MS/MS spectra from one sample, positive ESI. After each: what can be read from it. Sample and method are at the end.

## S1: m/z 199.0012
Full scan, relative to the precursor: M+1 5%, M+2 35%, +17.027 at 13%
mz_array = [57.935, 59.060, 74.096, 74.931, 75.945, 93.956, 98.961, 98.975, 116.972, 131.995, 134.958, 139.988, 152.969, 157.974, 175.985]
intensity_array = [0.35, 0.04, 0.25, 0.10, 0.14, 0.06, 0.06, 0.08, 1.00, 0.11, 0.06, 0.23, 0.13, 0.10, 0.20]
Likely inorganic or metal-containing ion. RT 9.5 min. CE 35.

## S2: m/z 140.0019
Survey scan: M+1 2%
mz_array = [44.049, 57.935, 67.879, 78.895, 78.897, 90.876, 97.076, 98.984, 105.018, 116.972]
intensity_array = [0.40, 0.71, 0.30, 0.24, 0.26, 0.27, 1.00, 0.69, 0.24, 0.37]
Likely inorganic or metal-containing ion. RT 9.6 min. CE 35.

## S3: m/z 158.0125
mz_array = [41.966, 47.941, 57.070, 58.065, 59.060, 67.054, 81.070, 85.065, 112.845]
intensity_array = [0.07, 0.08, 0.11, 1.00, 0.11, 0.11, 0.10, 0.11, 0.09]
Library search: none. Formula: undetermined. The spectrum may be mixed. RT 9.5 min. CE 35.

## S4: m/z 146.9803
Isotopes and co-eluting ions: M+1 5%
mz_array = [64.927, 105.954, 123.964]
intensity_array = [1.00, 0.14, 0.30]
Likely inorganic or metal-containing ion. RT 9.5 min. CE 35.

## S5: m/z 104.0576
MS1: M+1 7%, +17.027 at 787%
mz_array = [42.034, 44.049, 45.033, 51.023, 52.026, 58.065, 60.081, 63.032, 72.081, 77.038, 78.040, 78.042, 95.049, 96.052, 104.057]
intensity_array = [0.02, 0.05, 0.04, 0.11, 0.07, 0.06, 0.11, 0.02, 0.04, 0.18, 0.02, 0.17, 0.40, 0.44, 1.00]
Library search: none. Formula: undetermined. Fragments with one fitting formula: 58.065 C3H8N+, 45.033 C2H5O+, 44.049 C2H6N+, 42.034 C2H4N+. RT 9.6 min. CE 35.

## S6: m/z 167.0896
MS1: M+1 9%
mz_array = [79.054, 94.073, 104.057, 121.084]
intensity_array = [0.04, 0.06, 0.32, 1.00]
The ion is C9H12NO2+. The selected precursor is its M+1 isotope peak. RT 9.6 min. CE 35.

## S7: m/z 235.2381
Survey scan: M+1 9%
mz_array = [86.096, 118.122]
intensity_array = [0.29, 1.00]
Best ion formula, uncertain: C12H31N2O2+. RT 9.5 min. CE 35.
Assigned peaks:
- m/z 118.122 C6H16NO+ loss of C6H15NO
- m/z 86.096 C5H12N+ loss of C7H19NO2

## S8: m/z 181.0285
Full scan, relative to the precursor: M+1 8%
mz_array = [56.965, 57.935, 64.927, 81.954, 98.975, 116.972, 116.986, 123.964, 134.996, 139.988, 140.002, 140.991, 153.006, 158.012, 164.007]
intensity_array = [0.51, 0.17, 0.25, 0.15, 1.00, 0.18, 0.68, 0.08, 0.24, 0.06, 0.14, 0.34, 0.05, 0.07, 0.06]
Likely inorganic or metal-containing ion. RT 9.6 min. CE 35.

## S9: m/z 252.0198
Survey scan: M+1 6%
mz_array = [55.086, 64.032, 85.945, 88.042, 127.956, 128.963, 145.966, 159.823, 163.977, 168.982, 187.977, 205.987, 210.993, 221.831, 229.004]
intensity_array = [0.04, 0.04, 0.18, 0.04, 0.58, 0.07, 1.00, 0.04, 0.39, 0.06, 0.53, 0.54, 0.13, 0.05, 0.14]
Likely inorganic or metal-containing ion. RT 9.6 min. CE 35.

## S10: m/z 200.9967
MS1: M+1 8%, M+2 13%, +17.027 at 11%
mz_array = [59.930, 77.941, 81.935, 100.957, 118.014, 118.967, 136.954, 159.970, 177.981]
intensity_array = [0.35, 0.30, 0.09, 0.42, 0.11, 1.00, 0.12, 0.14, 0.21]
Likely inorganic or metal-containing ion. RT 9.6 min. CE 35.

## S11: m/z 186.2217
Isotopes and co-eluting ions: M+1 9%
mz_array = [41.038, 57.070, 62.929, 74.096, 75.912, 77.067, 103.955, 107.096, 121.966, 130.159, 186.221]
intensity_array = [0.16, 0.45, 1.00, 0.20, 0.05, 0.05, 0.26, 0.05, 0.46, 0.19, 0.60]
The ion is C12H28N+. Much of the strong signal is not assigned to this ion. RT 9.5 min. CE 35.

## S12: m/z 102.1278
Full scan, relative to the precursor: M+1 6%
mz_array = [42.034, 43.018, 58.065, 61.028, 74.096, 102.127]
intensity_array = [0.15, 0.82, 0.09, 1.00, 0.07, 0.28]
The ion is C6H16N+. Much of the strong signal is not assigned to this ion. RT 9.5 min. CE 35.

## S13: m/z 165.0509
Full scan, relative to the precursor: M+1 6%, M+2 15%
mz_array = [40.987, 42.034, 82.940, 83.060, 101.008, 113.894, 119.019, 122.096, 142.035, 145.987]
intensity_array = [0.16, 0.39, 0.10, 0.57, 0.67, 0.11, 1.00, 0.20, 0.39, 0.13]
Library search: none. Formula: undetermined. RT 9.6 min. CE 35.

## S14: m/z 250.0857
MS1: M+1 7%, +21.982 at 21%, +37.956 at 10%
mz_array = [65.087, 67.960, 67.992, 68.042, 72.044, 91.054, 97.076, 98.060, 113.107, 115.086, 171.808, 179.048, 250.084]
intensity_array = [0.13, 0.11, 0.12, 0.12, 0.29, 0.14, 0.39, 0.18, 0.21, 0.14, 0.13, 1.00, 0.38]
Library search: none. Candidate ion formulas, none certain: C8H16N3O4S+ (69% of fragment height). The first would be C8H15N3O4S as [M+H]+. If C8H16N3O4S+: peaks explained: 179.048 C5H11N2O3S+, 115.086 C5H11N2O+, 113.107 C6H13N2+, 98.060 C5H8NO+, 97.076 C5H9N2+, 91.054 C7H7+, 72.044 C3H6NO+. RT 9.6 min. CE 35.

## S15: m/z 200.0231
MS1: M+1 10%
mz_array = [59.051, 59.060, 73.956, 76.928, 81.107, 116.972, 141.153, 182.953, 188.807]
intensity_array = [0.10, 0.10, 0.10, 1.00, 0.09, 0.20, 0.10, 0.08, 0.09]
Likely inorganic or metal-containing ion. RT 9.5 min. CE 35.

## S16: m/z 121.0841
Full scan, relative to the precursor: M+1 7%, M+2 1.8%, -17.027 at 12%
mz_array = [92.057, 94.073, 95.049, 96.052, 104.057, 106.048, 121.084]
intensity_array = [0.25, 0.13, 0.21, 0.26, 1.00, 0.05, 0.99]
The ion is C8H10N+. The selected precursor is its M+1 isotope peak. RT 9.6 min. CE 35.

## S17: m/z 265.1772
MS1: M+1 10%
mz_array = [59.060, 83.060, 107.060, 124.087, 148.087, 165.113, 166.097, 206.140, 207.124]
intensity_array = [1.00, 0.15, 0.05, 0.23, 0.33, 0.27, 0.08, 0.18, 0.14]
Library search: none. Candidate ion formulas, none certain: C12H21N6O+ (100% of fragment height). The first would be C12H20N6O as [M+H]+. If C12H21N6O+: assigned ions: 207.124 C10H15N4O+, 206.140 C10H16N5+, 166.097 C8H12N3O+, 165.113 C8H13N4+, 148.087 C8H10N3+, 124.087 C6H10N3+, 107.060 C6H7N2+, 83.060 C4H7N2+, 59.060 C2H7N2+. RT 9.5 min. CE 35.

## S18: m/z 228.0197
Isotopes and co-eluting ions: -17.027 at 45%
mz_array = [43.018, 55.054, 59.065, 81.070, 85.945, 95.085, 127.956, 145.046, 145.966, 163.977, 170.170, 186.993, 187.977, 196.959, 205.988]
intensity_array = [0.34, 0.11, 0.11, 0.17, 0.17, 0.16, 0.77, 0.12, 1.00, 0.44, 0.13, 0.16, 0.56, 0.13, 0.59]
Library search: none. Formula: undetermined. RT 9.6 min. CE 35.

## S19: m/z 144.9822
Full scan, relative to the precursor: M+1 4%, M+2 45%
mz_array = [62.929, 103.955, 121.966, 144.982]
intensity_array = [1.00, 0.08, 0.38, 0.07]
Likely inorganic or metal-containing ion. RT 9.5 min. CE 35.

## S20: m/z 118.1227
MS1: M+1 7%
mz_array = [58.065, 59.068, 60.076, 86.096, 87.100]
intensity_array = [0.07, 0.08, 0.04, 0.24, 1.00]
Best ion formula, uncertain: C6H16NO+. Much of the strong signal is not assigned to this ion. RT 9.5 min. CE 35.

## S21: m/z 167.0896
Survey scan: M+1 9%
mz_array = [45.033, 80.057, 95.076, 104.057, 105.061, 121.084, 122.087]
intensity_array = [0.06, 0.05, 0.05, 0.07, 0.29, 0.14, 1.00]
The ion is C9H12NO2+. The selected precursor is its M+1 isotope peak. RT 9.6 min. CE 35.

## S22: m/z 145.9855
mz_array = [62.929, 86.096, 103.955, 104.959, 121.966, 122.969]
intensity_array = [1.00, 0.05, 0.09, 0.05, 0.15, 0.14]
Likely inorganic or metal-containing ion. RT 9.5 min. CE 35.

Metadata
Organism: Homo sapiens
Mass spectrometer: Thermo Orbitrap Fusion Lumos Tribrid
Method: HILIC positive mode
Treatment: untreated control
Material: CAR-T cells
Health: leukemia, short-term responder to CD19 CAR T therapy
Sample metadata: outcome: Short term responders
Title: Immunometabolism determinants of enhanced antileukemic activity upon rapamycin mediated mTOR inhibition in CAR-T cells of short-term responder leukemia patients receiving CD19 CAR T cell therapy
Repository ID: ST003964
